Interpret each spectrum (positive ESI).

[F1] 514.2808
strong (>30%): 193.086 [C11H13O3+] 235.097 [C13H15O4+] 261.149 [C16H21O3+] 289.143 [C17H21O4+]
medium (5-30%): 219.102 [C13H15O3+] 247.097 [C14H15O4+] 395.185 [C24H27O5+]
weak (<5%): 194.090 207.102 [C12H15O3+] 233.116 236.100 290.147 352.127 353.138 367.194 394.179
What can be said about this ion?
Ion formula probably C29H40NO7+. Elutes at 342 s.

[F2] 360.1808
strong (>30%): 105.034 [C7H5O+] 163.076 [C10H11O2+]
medium (5-30%): 164.079
weak (<5%): 106.037
Identity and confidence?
Tentatively Di(propylene glycol) dibenzoate, CC(COCC(C)OC(=O)c1ccccc1)OC(=O)c1ccccc1 (C20H22O5, [M+NH4]+). Likely class: Benzene and substituted derivatives. Elutes at 358 s.
Structure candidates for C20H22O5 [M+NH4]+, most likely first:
  Di(propylene glycol) dibenzoate, CC(COCC(C)OC(=O)c1ccccc1)OC(=O)c1ccccc1, p=63%
  2-(2-benzoyloxypropoxy)propyl benzoate, CC(COC(=O)c1ccccc1)OCC(C)OC(=O)c1ccccc1, p=14%
  2-(1-benzoyloxypropan-2-yloxy)propyl benzoate, CC(COC(=O)c1ccccc1)OC(C)COC(=O)c1ccccc1, p=6%
  3-(3-benzoyloxypropoxy)propyl benzoate, O=C(OCCCOCCCOC(=O)c1ccccc1)c1ccccc1, p=4%
  not listed, p=13%

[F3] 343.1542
strong (>30%): 105.034 [C7H5O+] 163.076 [C10H11O2+]
medium (5-30%): 106.037 164.079
What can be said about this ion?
Tentatively Di(propylene glycol) dibenzoate, CC(COCC(C)OC(=O)c1ccccc1)OC(=O)c1ccccc1 (C20H22O5, [M+H]+). Likely class: Benzene and substituted derivatives. Elutes at 357 s.
Structure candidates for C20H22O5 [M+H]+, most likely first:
  Di(propylene glycol) dibenzoate, CC(COCC(C)OC(=O)c1ccccc1)OC(=O)c1ccccc1, p=61%
  2-(2-benzoyloxypropoxy)propyl benzoate, CC(COC(=O)c1ccccc1)OCC(C)OC(=O)c1ccccc1, p=11%
  3-(3-benzoyloxypropoxy)propyl benzoate, O=C(OCCCOCCCOC(=O)c1ccccc1)c1ccccc1, p=10%
  2-(1-benzoyloxypropan-2-yloxy)propyl benzoate, CC(COC(=O)c1ccccc1)OC(C)COC(=O)c1ccccc1, p=9%
  not listed, p=9%

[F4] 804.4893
strong (>30%): 89.060 105.070 [C8H9+] 133.086
medium (5-30%): 87.044 [C4H7O2+] 106.073 121.065 [C8H9O+] 131.086 [C10H11+] 147.081 [C10H11O+] 225.128 [C16H17O+] 226.131
weak (<5%): 90.063 131.071 134.090 149.096 [C10H13O+] 165.091 177.113 251.144 269.154
Annotation?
C44H70NO12+; most likely C44H66O12 as [M+NH4]+. No structure assigned. Elutes at 361 s.

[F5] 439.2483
strong (>30%): 368.199 [C23H28O4+•] 369.205
medium (5-30%): 97.065 [C6H9O+] 123.081 [C8H11O+] 221.931 245.153 268.146 [C18H20O2+•] 280.145 325.144 [C20H21O4+] 351.192 353.175 [C22H25O4+ (loss of C5H10O)] 367.191 [C23H27O4+ (loss of C4H8O)]
weak (<5%): 71.049 [C4H7O+] 78.976 113.005
What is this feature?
Ion formula probably C27H35O5+. Elutes at 358 s.
Structure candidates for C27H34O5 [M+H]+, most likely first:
  CC(=O)C12OC(C)(c3ccco3)OC1CC1C3CCC4=CC(=O)CCC4(C)C3CCC12C, p=46%
  not listed, p=54%

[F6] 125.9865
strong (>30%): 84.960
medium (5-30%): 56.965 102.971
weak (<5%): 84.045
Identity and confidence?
Likely calcium adduct ion: CaC3H4NO2+. Elutes at 335 s.

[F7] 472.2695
strong (>30%): 288.136 [C17H20O4+•] 312.172 [C20H24O3+•] 313.176 330.183 [C20H26O4+•]
medium (5-30%): 97.065 [C6H9O+] 135.081 [C9H11O+] 161.097 [C11H13O+] 163.076 [C10H11O2+] 179.071 [C10H11O3+] 179.107 [C11H15O2+] 241.123 [C16H17O2+] 269.118 [C17H17O3+] 270.125 [C17H18O3+•] 271.130 277.144 [C16H21O4+] 278.148 285.149 [C18H21O3+] 286.152 287.128 [C17H19O4+] 289.141 297.149 [C19H21O3+] 311.163 315.161 [C19H23O4+] 329.176 [C20H25O4+] 331.187 395.188 419.222 [C27H31O4+ (loss of 2 H2O + NH3)] 437.233 [C27H33O5+ (loss of H2O + NH3)]
Identity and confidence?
Ion formula probably C27H38NO6+. Elutes at 336 s.

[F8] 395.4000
strong (>30%): 58.066 [C3H8N+] 84.081 [C5H10N+] 123.117 [C9H15+]
medium (5-30%): 85.084 124.120 256.264 [C16H34NO+] 322.311 [C21H40NO+ (loss of C4H11N)] 323.315 378.374 [C25H48NO+ (loss of NH3)] 395.400 [C25H51N2O+ precursor]
weak (<5%): 59.069 81.070 [C6H9+] 89.060 133.087 379.376
What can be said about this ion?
[M+H]+ of C25H50N2O; probably N-(2,2,6,6-tetramethylpiperidin-4-yl)hexadecanamide, CCCCCCCCCCCCCCCC(=O)NC1CC(C)(C)NC(C)(C)C1 or a near isomer. Likely class: Fatty Acyls. Elutes at 349 s.
Structure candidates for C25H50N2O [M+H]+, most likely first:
  N-(2,2,6,6-tetramethylpiperidin-4-yl)hexadecanamide, CCCCCCCCCCCCCCCC(=O)NC1CC(C)(C)NC(C)(C)C1, p=70%
  not listed, p=30%

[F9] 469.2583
strong (>30%): 259.133 [C16H19O3+] 287.128 [C17H19O4+] 319.154 [C18H23O5+] 325.180 [C21H25O3+]
medium (5-30%): 55.055 [C4H7+] 59.050 [C3H7O+] 73.065 [C4H9O+] 97.065 [C6H9O+] 101.024 [C4H5O3+] 111.081 [C7H11O+] 123.080 [C8H11O+] 133.086 189.092 [C12H13O2+] 203.071 [C12H11O3+] 217.086 [C13H13O3+] 217.122 [C14H17O2+] 241.122 [C16H17O2+] 244.074 245.080 260.139 276.099 [C15H16O5+•] 277.108 [C15H17O5+] 283.134 [C18H19O3+] 320.158 325.144 [C20H21O4+] 326.183 339.198 367.190 [C23H27O4+]
What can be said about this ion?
Ion formula probably C28H37O6+. Elutes at 356 s.

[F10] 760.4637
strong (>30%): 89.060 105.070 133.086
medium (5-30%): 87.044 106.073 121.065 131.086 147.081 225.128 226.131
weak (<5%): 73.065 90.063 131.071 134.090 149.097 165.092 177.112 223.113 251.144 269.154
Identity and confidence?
Low-mass fragments fit 133.086 C6H13O3+, 131.086 C10H11+, 121.065 C8H9O+, 105.070 C8H9+, 89.060 C4H9O2+, 87.044 C4H7O2+. Elutes at 362 s.

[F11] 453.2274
strong (>30%): 337.144 [C21H21O4+] 338.148 352.167 [C22H24O4+•] 367.118 [C21H19O6+ (loss of C6H14)]
medium (5-30%): 323.128 [C20H19O4+] 353.171 365.175 [C23H25O4+ (loss of C4H8O2)] 366.178 368.122 411.179 453.229 [C27H33O6+ precursor]
weak (<5%): 324.134 339.153 349.104 350.115 369.128 393.170 412.183
Which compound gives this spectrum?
C27H33O6+; most likely C27H32O6 as [M+H]+. No structure assigned. Elutes at 346 s.

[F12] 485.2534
strong (>30%): 259.134 [C16H19O3+] 287.128 [C17H19O4+] 319.154 [C18H23O5+]
medium (5-30%): 59.050 [C3H7O+] 73.065 [C4H9O+] 89.060 101.024 [C4H5O3+] 165.091 [C10H13O2+] 189.091 [C12H13O2+] 217.086 [C13H13O3+] 231.139 [C15H19O2+] 241.122 [C16H17O2+] 244.072 245.081 [C14H13O4+] 260.138 276.100 [C15H16O5+•] 277.106 289.142 299.127 320.158 341.138 [C20H21O5+] 341.176 [C21H25O4+] 368.200 383.185 [C23H27O5+]
weak (<5%): 95.085 [C7H11+] 163.076 [C10H11O2+] 235.096 369.209
What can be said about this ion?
Ion formula probably C28H37O7+. Elutes at 341 s.

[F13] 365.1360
strong (>30%): 365.136 [C20H22NaO5+ precursor]
medium (5-30%): 97.065 [C6H9O+] 99.044 [C5H7O2+] 123.081 [C8H11O+] 243.099 [C13H16NaO3+]
weak (<5%): 84.104 111.080 [C7H11O+] 121.101 [C9H13+] 123.041 [C5H8NaO2+] 143.057 163.073 [C8H12NaO2+] 231.159 259.936
Best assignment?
Ion formula probably C20H22NaO5+. Elutes at 358 s.
Structure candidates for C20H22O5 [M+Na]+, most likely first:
  CCOc1cc2c(cc1OCC)C(c1ccc(OC)cc1)OC(=O)C2, p=7%
  COc1ccc(C2CC(=O)c3c(oc(C(=O)OC(C)C)c3C)C2)cc1, p=5%
  not listed, p=88%

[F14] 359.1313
strong (>30%): 163.076 [C10H11O2+] 165.128 [C11H17O+] 359.131 [C20H23O4S+ precursor]
medium (5-30%): 68.998 [C3HO2+] 97.065 [C6H9O+] 105.034 [C7H5O+] 111.044 [C6H7O2+] 123.081 [C8H11O+] 166.131 193.032 [C10H9O2S+] 194.130 247.079 [C14H15O2S+] 289.054 [C15H13O4S+ (loss of C5H10)] 299.073 [C17H15O3S+ (loss of C3H8O)] 316.076 [C17H16O4S+•] 317.085 [C17H17O4S+ (loss of C3H6)] 318.093 331.100 [C18H19O4S+ (loss of C2H4)] 331.137 [C19H23O3S+ (loss of CO)] 341.120 [C20H21O3S+ (loss of H2O)] 344.109
weak (<5%): 95.086 [C7H11+] 101.060 109.101 [C8H13+] 113.060 [C6H9O2+] 162.068 179.053 [C10H11OS+] 197.064
What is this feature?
Ion formula probably C20H23O4S+. Elutes at 353 s.

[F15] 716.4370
strong (>30%): 89.060 105.070 [C8H9+] 133.086
medium (5-30%): 87.044 [C4H7O2+] 106.073 121.065 [C8H9O+] 131.086 [C10H11+] 147.081 [C10H11O+] 225.128 [C16H17O+] 226.131
weak (<5%): 90.063 134.090 149.096 [C10H13O+] 165.092 [C10H13O2+] 177.113 223.112 251.144 269.155 [C18H21O2+]
Identity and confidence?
Ion formula probably C40H62NO10+. Elutes at 362 s.

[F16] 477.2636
strong (>30%): 177.091 [C11H13O2+] 285.112 [C17H17O4+]
medium (5-30%): 178.095 243.066 [C14H11O4+] 283.097 [C17H15O4+] 286.116
weak (<5%): 105.070 244.069 269.081 284.100 287.119 327.160 [C20H23O4+]
Identity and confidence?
Ion formula probably C30H37O5+. Elutes at 355 s.

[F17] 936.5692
strong (>30%): 89.060 [C4H9O2+] 105.070 [C8H9+] 133.086 [C6H13O3+]
medium (5-30%): 87.044 [C4H7O2+] 121.065 [C8H9O+] 131.086 [C10H11+] 147.081 [C10H11O+] 225.128 [C16H17O+]
weak (<5%): 73.065 90.063 106.073 131.071 149.096 177.112 226.131 251.143
What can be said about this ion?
Ion formula probably C50H82NO15+. Elutes at 359 s.

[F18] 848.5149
strong (>30%): 89.060 105.070 [C8H9+] 133.086
medium (5-30%): 87.044 [C4H7O2+] 121.065 [C8H9O+] 131.086 [C10H11+] 147.081 [C10H11O+] 225.128 [C16H17O+]
weak (<5%): 73.065 106.073 117.091 131.071 149.096 [C10H13O+] 165.092 177.113 223.112 226.131 251.144 269.154
Annotation?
C46H74NO13+; most likely C46H70O13 as [M+NH4]+. No structure assigned. Elutes at 360 s.
Structure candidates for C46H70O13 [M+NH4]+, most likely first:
  CC(OCCOCCOCCOCCOCCOCCOCCOCCOCCOCCOCCOCCOc1ccc(C(C)c2ccccc2)cc1)c1ccccc1 (in silico), p=11%
  not listed, p=89%

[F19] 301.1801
strong (>30%): 301.180 [C19H25O3+ precursor]
medium (5-30%): 213.128 [C15H17O+ (loss of C4H8O2)] 259.133 [C16H19O3+ (loss of C3H6)]
weak (<5%): 63.022 110.094 173.096 [C12H13O+] 189.090 199.076 [C13H11O2+] 204.042 230.258 231.139 [C15H19O2+ (loss of C4H6O)] 241.124 [C16H17O2+ (loss of C3H8O)] 241.299 255.174 [C18H23O+ (loss of CH2O2)] 260.136 273.184 283.170 [C19H23O2+ (loss of H2O)]
What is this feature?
C19H25O3+; most likely C19H24O3 as [M+H]+. No structure assigned. Likely class: Prenol lipids. Elutes at 336 s.
Structure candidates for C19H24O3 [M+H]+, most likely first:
  Sageone, CC(C)c1cc2c(c(O)c1O)C1=C(CC2)C(C)(C)CCC1=O, p=27%
  CC1CCCC2(C)C1=C(O)C(=O)c1cc(C(C)C)c(O)cc12, p=12%
  not listed, p=61%

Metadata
Sample origin: Homo sapiens
MS platform: Q Exactive
Sample metadata: treatment: peroxymonosulfate bleaching; material: tooth crown (enamel and dentin); method: C18 LC-MS/MS positive mode DDA, Q Exactive
Title: phase 3 300 human teeth samples
Keywords: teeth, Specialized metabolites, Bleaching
